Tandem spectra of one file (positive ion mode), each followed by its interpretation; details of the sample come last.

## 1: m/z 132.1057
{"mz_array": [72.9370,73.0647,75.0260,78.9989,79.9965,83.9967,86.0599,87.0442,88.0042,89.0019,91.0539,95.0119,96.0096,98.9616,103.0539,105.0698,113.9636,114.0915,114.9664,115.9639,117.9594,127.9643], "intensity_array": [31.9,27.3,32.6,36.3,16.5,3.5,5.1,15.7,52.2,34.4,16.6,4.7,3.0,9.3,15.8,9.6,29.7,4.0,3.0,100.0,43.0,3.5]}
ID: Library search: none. Formula: undetermined. tR 8.8 min.

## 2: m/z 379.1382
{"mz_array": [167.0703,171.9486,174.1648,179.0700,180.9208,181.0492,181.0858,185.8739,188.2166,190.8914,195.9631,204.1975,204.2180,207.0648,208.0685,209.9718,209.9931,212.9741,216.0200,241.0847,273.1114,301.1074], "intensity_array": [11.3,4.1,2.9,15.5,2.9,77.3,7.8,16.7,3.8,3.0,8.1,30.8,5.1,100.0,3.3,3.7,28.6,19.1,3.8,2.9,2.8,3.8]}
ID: Best ion formula, uncertain: C19H23O8+. The call may need more than this one scan. tR 8.7 min.

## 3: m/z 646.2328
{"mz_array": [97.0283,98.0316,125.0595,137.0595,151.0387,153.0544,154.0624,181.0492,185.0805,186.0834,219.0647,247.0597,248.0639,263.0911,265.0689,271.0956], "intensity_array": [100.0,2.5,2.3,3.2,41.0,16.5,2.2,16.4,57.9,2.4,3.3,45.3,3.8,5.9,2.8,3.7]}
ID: Fragment formulas: 185.0805 C9H13O4+, 97.0283 C5H5O2+. [M+NH4]+ of C28H36O16; a weak lead is COc1cc(C(=O)OCC2(O)COC(OCC3OC(Oc4cc(OC)c(OC)c(OC)c4)C(O)C(O)C3O)C2O)ccc1O or something close to it. Likely class: Tannins. tR 8.8 min.
Structure candidates for C28H36O16 [M+NH4]+, most likely first: COc1cc(C(=O)OCC2(O)COC(OCC3OC(Oc4cc(OC)c(OC)c(OC)c4)C(O)C(O)C3O)C2O)ccc1O, p=0.36; COc1cc(C(=O)OCC2(O)COC(OC3C(Oc4cc(OC)c(OC)c(OC)c4)OC(CO)C(O)C3O)C2O)ccc1O, p=0.11; other, p=0.53

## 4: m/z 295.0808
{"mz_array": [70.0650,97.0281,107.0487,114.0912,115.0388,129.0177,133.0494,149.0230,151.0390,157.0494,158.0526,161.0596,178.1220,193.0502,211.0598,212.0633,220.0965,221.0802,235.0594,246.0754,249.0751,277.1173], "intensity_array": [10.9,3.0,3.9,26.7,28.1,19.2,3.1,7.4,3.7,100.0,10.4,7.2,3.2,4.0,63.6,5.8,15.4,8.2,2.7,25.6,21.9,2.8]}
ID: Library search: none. Formula: undetermined. Losses from the precursor: CH2O2 to 249.0751. Fragments with one fitting formula: 115.0388 C5H7O3+, 70.0650 C4H8N+. tR 8.8 min.

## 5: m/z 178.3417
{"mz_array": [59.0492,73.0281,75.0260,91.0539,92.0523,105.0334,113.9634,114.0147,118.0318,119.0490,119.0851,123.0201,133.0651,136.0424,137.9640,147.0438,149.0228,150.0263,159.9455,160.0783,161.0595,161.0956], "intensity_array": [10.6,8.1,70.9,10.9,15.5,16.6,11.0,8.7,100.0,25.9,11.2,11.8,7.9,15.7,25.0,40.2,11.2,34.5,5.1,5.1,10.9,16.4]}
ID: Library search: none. Formula: undetermined. tR 8.4 min.

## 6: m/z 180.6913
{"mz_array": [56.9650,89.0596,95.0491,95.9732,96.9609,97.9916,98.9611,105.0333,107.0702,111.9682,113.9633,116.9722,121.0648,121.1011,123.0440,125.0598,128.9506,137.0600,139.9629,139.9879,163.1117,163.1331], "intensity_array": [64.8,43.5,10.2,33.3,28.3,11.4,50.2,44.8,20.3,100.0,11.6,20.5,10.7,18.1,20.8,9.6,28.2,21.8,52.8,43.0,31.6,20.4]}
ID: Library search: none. Formula: undetermined. tR 8.5 min.

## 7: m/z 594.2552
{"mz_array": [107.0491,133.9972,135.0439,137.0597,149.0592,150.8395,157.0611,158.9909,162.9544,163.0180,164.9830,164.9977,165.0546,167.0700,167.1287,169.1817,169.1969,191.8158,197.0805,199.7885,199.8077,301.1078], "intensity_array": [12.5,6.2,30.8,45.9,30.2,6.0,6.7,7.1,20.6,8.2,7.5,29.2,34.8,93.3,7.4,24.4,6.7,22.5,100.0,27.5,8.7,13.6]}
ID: Best ion formula, uncertain: C29H40NO12+. This scan alone may not settle the call. tR 8.5 min.

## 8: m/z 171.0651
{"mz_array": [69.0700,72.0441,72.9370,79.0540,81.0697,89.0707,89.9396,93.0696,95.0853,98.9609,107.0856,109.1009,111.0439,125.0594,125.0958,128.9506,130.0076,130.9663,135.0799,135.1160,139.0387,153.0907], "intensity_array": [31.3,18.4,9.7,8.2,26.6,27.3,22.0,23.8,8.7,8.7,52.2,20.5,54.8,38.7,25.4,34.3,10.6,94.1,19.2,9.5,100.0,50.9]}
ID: Ion C8H11O4+, likely [M+H]+ of C8H10O4; structure open. tR 8.7 min.

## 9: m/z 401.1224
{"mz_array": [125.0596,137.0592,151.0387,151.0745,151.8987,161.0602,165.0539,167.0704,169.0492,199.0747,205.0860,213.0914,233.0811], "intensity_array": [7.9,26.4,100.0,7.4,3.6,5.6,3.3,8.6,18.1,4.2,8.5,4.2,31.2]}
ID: Main product ions: 233.0811 C13H13O4+, 169.0492 C8H9O4+, 151.0387 C8H7O3+, 137.0592 C8H9O2+. Ion C21H21O8+, likely [M+H]+ of C21H20O8; structure open. tR 8.7 min.
Structure candidates for C21H20O8 [M+H]+, most likely first: Talaraculone B, Cc1cc(O)cc(O)c1C(=O)OC1C2COC(C=CC=O)=CC2=CC(=O)C1(C)O, p=0.19; Purpurquinone C, CC=CC1=CC2=CC(=O)C(C)(OC(=O)c3c(C)cc(O)cc3O)C(=O)C2(O)CO1, p=0.16; Cc1cc(O)cc(O)c1C(=O)OC1(C)C(=O)C2=C(C=C(C=CC=O)OC2)CC1O (in silico), p=0.12; other, p=0.53

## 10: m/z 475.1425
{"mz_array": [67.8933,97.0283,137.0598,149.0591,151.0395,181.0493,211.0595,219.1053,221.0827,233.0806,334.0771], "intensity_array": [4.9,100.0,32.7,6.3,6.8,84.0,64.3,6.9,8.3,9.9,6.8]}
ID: Assigned ions: 211.0595 C10H11O5+, 181.0493 C9H9O4+, 97.0283 C5H5O2+. [M+H-H2O]+ of C20H28O14; a weak lead is COc1cc(C(=O)OCC2(O)COC(OCC3OC(O)C(O)C(O)C3O)C2O)cc(OC)c1O or something close to it. Likely class: Tannins. tR 8.8 min.
Structure candidates for C20H28O14 [M+H-H2O]+, most likely first: COc1cc(C(=O)OCC2(O)COC(OCC3OC(O)C(O)C(O)C3O)C2O)cc(OC)c1O, p=0.37; other, p=0.63

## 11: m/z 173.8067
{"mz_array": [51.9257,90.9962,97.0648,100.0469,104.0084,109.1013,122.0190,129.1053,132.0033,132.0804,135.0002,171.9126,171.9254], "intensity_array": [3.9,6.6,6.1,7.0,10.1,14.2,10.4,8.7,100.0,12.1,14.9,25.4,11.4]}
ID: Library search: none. Formula: undetermined. tR 8.5 min.

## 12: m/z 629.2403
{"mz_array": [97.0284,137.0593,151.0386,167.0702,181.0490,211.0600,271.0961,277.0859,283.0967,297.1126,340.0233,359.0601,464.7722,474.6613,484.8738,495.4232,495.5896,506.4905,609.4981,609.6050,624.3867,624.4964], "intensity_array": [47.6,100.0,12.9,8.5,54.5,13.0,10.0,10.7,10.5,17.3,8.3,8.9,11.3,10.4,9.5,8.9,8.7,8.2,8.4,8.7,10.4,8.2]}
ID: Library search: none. Tentative formulas, best first: C33H41O10S+ (69% of fragment height). tR 8.7 min.

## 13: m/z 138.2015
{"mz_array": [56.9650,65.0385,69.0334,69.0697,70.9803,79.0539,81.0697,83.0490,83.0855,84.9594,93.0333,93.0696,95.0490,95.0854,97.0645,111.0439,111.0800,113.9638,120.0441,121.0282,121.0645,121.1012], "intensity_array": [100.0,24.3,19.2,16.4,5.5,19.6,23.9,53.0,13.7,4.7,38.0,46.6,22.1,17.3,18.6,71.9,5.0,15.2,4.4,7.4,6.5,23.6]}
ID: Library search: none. Formula: undetermined. tR 8.6 min.

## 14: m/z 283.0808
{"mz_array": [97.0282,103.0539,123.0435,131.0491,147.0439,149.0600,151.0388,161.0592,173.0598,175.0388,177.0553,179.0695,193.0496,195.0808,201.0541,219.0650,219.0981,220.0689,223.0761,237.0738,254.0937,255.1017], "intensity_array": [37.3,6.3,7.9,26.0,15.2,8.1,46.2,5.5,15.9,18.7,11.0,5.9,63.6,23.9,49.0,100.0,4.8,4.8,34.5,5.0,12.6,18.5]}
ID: Peaks explained: 219.0650 C12H11O4+, 193.0496 C10H9O4+. Ion C13H15O7+, likely [M+H]+ of C13H14O7; structure open. tR 8.6 min.

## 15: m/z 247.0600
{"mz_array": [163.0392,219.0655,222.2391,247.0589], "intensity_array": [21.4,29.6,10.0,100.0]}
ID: Peaks explained: 219.0655 C12H11O4+, 163.0392 C9H7O3+. Best ion formula, uncertain: C13H11O5+. tR 8.7 min.

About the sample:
Organisms in the study include: Aspergillaceae sp., Meruliaceae sp.
MS platform: Q Exactive Plus
Extract: 50/50 methanol/water
Material: unwetted wood shavings
Data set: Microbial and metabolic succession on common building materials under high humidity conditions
